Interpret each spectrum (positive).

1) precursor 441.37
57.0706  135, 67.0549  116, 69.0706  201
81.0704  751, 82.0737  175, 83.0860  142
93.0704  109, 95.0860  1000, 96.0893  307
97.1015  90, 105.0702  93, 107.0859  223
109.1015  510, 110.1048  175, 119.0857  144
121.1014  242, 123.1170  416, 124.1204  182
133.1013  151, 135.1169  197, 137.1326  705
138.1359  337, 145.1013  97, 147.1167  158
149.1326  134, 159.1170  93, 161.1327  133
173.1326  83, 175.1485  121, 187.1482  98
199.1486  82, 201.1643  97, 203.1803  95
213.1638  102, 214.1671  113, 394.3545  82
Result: By mass alone: 173.1326 C13H17+, 161.1327 C12H17+, 159.1170 C12H15+, 149.1326 C11H17+, 147.1167 C11H15+, 145.1013 C11H13+, 137.1326 C10H17+, 135.1169 C10H15+, 133.1013 C10H13+, 123.1170 C9H15+, 121.1014 C9H13+, 119.0857 C9H11+, 109.1015 C8H13+, 107.0859 C8H11+, 105.0702 C8H9+, 97.1015 C7H13+, 95.0860 C7H11+, 93.0704 C7H9+, 83.0860 C6H11+, 81.0704 C6H9+, 69.0706 C5H9+, 67.0549 C5H7+, 57.0706 C4H9+. Eluted at 6.8 min.

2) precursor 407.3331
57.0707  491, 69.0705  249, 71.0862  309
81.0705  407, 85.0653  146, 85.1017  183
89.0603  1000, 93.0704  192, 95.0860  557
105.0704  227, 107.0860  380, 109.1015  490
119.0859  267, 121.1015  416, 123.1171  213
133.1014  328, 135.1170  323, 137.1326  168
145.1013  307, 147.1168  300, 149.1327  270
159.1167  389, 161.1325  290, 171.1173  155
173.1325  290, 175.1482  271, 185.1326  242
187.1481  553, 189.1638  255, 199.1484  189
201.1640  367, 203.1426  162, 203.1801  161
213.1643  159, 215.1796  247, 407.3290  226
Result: By mass alone: 173.1325 C13H17+, 171.1173 C13H15+, 161.1325 C12H17+, 159.1167 C12H15+, 149.1327 C11H17+, 147.1168 C11H15+, 145.1013 C11H13+, 137.1326 C10H17+, 135.1170 C10H15+, 133.1014 C10H13+, 123.1171 C9H15+, 121.1015 C9H13+, 119.0859 C9H11+, 109.1015 C8H13+, 107.0860 C8H11+, 105.0704 C8H9+, 95.0860 C7H11+, 93.0704 C7H9+, 89.0603 C4H9O2+, 85.1017 C6H13+, 85.0653 C5H9O+, 81.0705 C6H9+, 71.0862 C5H11+, 69.0705 C5H9+. Possible markers: 89.0603 (polyethylene glycol unit). Eluted at 6.8 min.

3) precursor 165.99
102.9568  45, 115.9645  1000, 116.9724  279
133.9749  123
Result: Reads as inorganic or metal-containing ion. Eluted at 6.8 min.

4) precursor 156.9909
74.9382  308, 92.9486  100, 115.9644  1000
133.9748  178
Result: Reads as inorganic or metal-containing ion. Eluted at 6.8 min.

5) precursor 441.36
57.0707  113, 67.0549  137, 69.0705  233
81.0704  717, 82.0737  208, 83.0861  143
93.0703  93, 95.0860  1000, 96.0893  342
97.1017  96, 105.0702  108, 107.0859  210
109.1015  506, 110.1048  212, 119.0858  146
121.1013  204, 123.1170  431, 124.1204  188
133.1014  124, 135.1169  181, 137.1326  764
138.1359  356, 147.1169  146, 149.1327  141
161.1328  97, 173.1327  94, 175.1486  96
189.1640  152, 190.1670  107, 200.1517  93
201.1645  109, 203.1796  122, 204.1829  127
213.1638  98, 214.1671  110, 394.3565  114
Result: By mass alone: 173.1327 C13H17+, 161.1328 C12H17+, 149.1327 C11H17+, 147.1169 C11H15+, 137.1326 C10H17+, 135.1169 C10H15+, 133.1014 C10H13+, 123.1170 C9H15+, 121.1013 C9H13+, 119.0858 C9H11+, 109.1015 C8H13+, 107.0859 C8H11+, 105.0702 C8H9+, 97.1017 C7H13+, 95.0860 C7H11+, 93.0703 C7H9+, 83.0861 C6H11+, 81.0704 C6H9+, 69.0705 C5H9+, 67.0549 C5H7+. Eluted at 6.9 min.

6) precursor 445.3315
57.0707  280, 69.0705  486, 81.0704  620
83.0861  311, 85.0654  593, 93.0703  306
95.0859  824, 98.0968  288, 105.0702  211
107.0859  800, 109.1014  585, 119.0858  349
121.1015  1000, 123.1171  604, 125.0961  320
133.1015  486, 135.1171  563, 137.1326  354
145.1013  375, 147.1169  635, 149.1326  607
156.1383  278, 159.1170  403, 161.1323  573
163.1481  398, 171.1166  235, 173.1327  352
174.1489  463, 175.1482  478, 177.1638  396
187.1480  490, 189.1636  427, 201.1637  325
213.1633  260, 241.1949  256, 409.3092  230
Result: By mass alone: 173.1327 C13H17+, 171.1166 C13H15+, 163.1481 C12H19+, 161.1323 C12H17+, 159.1170 C12H15+, 156.1383 C9H18NO+, 149.1326 C11H17+, 147.1169 C11H15+, 145.1013 C11H13+, 137.1326 C10H17+, 135.1171 C10H15+, 133.1015 C10H13+, 125.0961 C8H13O+, 123.1171 C9H15+, 121.1015 C9H13+, 119.0858 C9H11+, 109.1014 C8H13+, 107.0859 C8H11+, 105.0702 C8H9+, 98.0968 C6H12N+, 95.0859 C7H11+, 93.0703 C7H9+, 85.0654 C5H9O+, 83.0861 C6H11+, 81.0704 C6H9+, 69.0705 C5H9+. Eluted at 6.9 min.

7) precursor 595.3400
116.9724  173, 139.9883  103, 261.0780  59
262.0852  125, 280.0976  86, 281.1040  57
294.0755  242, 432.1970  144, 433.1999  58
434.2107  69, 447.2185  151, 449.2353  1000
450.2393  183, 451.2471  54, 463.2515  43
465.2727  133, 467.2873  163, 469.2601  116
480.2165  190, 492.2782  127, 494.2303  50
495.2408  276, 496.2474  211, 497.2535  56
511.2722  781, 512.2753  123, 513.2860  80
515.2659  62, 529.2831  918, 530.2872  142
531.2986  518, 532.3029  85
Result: Ion formula probably C32H49O10+. What was isolated is the M+2 isotope of that ion. Eluted at 6.9 min.

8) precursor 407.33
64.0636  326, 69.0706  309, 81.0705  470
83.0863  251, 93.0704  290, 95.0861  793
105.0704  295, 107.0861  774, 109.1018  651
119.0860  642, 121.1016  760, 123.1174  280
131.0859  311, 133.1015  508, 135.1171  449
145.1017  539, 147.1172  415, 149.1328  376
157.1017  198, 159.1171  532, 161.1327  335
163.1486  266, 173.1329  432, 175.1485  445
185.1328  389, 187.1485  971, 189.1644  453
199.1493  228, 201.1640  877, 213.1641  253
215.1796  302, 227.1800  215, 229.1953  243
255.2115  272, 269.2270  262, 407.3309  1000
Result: By mass alone: 173.1329 C13H17+, 163.1486 C12H19+, 161.1327 C12H17+, 159.1171 C12H15+, 157.1017 C12H13+, 149.1328 C11H17+, 147.1172 C11H15+, 145.1017 C11H13+, 135.1171 C10H15+, 133.1015 C10H13+, 131.0859 C10H11+, 123.1174 C9H15+, 121.1016 C9H13+, 119.0860 C9H11+, 109.1018 C8H13+, 107.0861 C8H11+, 105.0704 C8H9+, 95.0861 C7H11+, 93.0704 C7H9+, 83.0863 C6H11+, 81.0705 C6H9+, 69.0706 C5H9+. Eluted at 6.9 min.

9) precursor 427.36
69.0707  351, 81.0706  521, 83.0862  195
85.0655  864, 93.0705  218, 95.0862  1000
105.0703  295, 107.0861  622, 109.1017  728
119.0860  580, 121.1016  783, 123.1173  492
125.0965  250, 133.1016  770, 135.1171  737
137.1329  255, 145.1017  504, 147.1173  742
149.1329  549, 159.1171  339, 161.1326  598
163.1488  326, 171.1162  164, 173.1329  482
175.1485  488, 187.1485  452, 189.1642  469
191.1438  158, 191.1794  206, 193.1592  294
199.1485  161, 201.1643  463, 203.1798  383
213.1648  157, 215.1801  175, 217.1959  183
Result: By mass alone: 173.1329 C13H17+, 163.1488 C12H19+, 161.1326 C12H17+, 159.1171 C12H15+, 149.1329 C11H17+, 147.1173 C11H15+, 145.1017 C11H13+, 137.1329 C10H17+, 135.1171 C10H15+, 133.1016 C10H13+, 125.0965 C8H13O+, 123.1173 C9H15+, 121.1016 C9H13+, 119.0860 C9H11+, 109.1017 C8H13+, 107.0861 C8H11+, 105.0703 C8H9+, 95.0862 C7H11+, 93.0705 C7H9+, 85.0655 C5H9O+, 83.0862 C6H11+, 81.0706 C6H9+. Eluted at 6.9 min.

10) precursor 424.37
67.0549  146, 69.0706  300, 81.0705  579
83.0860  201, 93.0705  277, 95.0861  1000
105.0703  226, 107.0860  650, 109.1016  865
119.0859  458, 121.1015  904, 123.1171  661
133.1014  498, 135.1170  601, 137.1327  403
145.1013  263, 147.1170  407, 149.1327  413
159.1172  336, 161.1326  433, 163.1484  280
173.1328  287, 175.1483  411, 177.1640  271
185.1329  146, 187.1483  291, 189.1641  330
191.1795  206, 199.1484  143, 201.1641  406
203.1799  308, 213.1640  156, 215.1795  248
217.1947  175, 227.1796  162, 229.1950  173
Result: By mass alone: 173.1328 C13H17+, 163.1484 C12H19+, 161.1326 C12H17+, 159.1172 C12H15+, 149.1327 C11H17+, 147.1170 C11H15+, 145.1013 C11H13+, 137.1327 C10H17+, 135.1170 C10H15+, 133.1014 C10H13+, 123.1171 C9H15+, 121.1015 C9H13+, 119.0859 C9H11+, 109.1016 C8H13+, 107.0860 C8H11+, 105.0703 C8H9+, 95.0861 C7H11+, 93.0705 C7H9+, 83.0860 C6H11+, 81.0705 C6H9+, 69.0706 C5H9+, 67.0549 C5H7+. Eluted at 6.9 min.

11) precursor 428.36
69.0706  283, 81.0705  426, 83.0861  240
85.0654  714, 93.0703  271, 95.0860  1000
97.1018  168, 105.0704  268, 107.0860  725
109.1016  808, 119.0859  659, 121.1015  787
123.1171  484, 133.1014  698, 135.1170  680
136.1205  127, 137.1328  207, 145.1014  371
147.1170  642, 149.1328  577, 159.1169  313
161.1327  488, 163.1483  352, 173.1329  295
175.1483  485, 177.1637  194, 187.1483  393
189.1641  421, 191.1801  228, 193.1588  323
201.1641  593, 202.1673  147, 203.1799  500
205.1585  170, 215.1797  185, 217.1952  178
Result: Ion formula probably C29H47O2+. What was isolated is the M+1 isotope of that ion. Eluted at 6.9 min.

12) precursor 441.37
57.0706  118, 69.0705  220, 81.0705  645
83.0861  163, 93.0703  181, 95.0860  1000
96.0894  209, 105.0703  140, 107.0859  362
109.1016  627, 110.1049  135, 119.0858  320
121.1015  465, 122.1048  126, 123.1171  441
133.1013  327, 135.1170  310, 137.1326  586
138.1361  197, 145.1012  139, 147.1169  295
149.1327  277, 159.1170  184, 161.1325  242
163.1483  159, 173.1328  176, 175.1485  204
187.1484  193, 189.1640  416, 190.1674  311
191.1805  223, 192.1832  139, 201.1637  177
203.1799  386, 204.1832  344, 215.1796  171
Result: By mass alone: 173.1328 C13H17+, 163.1483 C12H19+, 161.1325 C12H17+, 159.1170 C12H15+, 149.1327 C11H17+, 147.1169 C11H15+, 145.1012 C11H13+, 137.1326 C10H17+, 135.1170 C10H15+, 133.1013 C10H13+, 123.1171 C9H15+, 121.1015 C9H13+, 119.0858 C9H11+, 109.1016 C8H13+, 107.0859 C8H11+, 105.0703 C8H9+, 95.0860 C7H11+, 93.0703 C7H9+, 83.0861 C6H11+, 81.0705 C6H9+, 69.0705 C5H9+, 57.0706 C4H9+. Eluted at 6.9 min.

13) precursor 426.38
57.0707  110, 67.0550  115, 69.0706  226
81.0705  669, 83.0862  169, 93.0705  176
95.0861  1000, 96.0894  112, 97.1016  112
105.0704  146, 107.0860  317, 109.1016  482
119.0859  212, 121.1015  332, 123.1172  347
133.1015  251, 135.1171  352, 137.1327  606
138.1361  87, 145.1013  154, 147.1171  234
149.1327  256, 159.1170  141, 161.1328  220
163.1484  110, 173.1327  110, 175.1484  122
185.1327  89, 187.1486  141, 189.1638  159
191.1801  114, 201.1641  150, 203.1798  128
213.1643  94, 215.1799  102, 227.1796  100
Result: By mass alone: 173.1327 C13H17+, 163.1484 C12H19+, 161.1328 C12H17+, 159.1170 C12H15+, 149.1327 C11H17+, 147.1171 C11H15+, 145.1013 C11H13+, 137.1327 C10H17+, 135.1171 C10H15+, 133.1015 C10H13+, 123.1172 C9H15+, 121.1015 C9H13+, 119.0859 C9H11+, 109.1016 C8H13+, 107.0860 C8H11+, 105.0704 C8H9+, 97.1016 C7H13+, 95.0861 C7H11+, 93.0705 C7H9+, 83.0862 C6H11+, 81.0705 C6H9+, 69.0706 C5H9+, 67.0550 C5H7+. Eluted at 6.9 min.

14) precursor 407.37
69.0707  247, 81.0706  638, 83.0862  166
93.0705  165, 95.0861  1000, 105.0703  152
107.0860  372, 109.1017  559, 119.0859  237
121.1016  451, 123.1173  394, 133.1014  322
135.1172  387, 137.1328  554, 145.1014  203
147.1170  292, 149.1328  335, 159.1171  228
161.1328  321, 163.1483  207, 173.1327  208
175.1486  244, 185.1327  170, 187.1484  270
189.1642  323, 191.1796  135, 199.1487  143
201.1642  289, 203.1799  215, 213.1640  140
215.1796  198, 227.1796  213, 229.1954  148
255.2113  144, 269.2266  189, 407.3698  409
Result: By mass alone: 173.1327 C13H17+, 163.1483 C12H19+, 161.1328 C12H17+, 159.1171 C12H15+, 149.1328 C11H17+, 147.1170 C11H15+, 145.1014 C11H13+, 137.1328 C10H17+, 135.1172 C10H15+, 133.1014 C10H13+, 123.1173 C9H15+, 121.1016 C9H13+, 119.0859 C9H11+, 109.1017 C8H13+, 107.0860 C8H11+, 105.0703 C8H9+, 95.0861 C7H11+, 93.0705 C7H9+, 83.0862 C6H11+, 81.0706 C6H9+, 69.0707 C5H9+. Eluted at 6.9 min.

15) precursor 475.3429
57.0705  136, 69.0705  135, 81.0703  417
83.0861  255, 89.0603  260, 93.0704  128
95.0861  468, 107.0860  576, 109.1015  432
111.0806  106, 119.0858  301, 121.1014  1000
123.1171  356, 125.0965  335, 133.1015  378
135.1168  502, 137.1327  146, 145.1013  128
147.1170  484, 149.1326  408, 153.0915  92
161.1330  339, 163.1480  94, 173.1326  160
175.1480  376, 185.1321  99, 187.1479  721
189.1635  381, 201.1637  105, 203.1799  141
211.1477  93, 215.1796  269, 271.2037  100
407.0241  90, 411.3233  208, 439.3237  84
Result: By mass alone: 173.1326 C13H17+, 163.1480 C12H19+, 161.1330 C12H17+, 153.0915 C9H13O2+, 149.1326 C11H17+, 147.1170 C11H15+, 145.1013 C11H13+, 137.1327 C10H17+, 135.1168 C10H15+, 133.1015 C10H13+, 125.0965 C8H13O+, 123.1171 C9H15+, 121.1014 C9H13+, 119.0858 C9H11+, 111.0806 C7H11O+, 109.1015 C8H13+, 107.0860 C8H11+, 95.0861 C7H11+, 93.0704 C7H9+, 89.0603 C4H9O2+, 83.0861 C6H11+, 81.0703 C6H9+, 69.0705 C5H9+, 57.0705 C4H9+. Possible markers: 89.0603 (polyethylene glycol unit). Eluted at 6.9 min.

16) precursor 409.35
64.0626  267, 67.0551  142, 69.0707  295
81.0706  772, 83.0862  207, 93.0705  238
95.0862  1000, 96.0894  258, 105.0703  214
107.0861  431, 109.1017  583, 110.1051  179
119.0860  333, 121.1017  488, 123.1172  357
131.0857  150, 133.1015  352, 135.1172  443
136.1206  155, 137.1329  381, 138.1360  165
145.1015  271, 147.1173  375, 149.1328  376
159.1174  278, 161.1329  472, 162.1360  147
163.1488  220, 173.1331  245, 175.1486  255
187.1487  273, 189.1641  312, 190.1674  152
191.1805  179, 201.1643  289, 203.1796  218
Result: Likely formula C25H42O3 ([M+NH4]+, ion C25H46NO3+). What was isolated is the M+1 isotope of that ion. Eluted at 6.9 min.

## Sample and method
Sample origin: Euphorbiaceae
Acquired on: Q-Exactive Plus
Preparation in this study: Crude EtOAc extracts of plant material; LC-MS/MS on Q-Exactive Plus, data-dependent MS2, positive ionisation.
Method: Q-Exactive Plus, ddMS2, positive mode
Material: plant crude extract
Setting: New Caledonia
Extract: ethyl acetate
Data set: New Caledonian Euphorbiaceae part2
Accession: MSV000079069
